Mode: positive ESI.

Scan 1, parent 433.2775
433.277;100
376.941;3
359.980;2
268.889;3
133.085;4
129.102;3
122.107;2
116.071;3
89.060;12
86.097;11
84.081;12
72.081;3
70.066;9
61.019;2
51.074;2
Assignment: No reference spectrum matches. Formula: undetermined. Low-mass fragments fit 116.071 C5H10NO2+, 89.060 C4H9O2+, 86.097 C5H12N+, 84.081 C5H10N+, 72.081 C4H10N+, 70.066 C4H8N+. Commonly read as 89.060 (polyethylene glycol unit), 86.097 (leucine or isoleucine immonium), 84.081 (lysine or pipecolate immonium), though other structures fit. Elutes at 158 s.

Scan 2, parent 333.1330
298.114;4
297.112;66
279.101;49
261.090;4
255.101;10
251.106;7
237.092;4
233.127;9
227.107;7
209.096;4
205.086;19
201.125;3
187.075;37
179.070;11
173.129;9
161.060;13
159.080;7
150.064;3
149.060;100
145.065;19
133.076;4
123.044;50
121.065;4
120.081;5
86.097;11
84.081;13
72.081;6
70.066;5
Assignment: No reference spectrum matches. Formula: undetermined. Losses from the precursor: 2 H2O to 297.112, 3 H2O to 279.101, C6H10O4 to 187.075. Low-mass fragments fit 173.129 C8H17N2O2+, 159.080 C11H11O+, 123.044 C7H7O2+, 86.097 C5H12N+, 84.081 C5H10N+. Elutes at 159 s.

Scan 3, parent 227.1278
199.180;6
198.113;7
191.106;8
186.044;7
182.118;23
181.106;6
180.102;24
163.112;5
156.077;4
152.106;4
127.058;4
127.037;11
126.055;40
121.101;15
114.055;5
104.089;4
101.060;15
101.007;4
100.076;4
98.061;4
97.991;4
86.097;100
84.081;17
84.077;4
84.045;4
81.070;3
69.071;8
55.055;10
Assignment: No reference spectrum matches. Formula: undetermined. Low-mass fragments fit 121.101 C9H13+, 101.060 C5H9O2+, 86.097 C5H12N+, 84.081 C5H10N+, 69.071 C5H9+. Commonly read as 86.097 (leucine or isoleucine immonium), 84.081 (lysine or pipecolate immonium), though other structures fit. Elutes at 160 s.

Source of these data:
Sample origin: Rattus norvegicus
MS platform: Q Exactive
Extract: methanol-water methanol-water (1:1)
Strain: Sprague Dawley
Material: feces
Treatment: control diet
Time: time point 1
Latitude and longitude as deposited: 42.06 N, 87.67 W
Method: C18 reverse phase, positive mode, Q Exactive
Project: ONR Primary - Stool and Plasma
MassIVE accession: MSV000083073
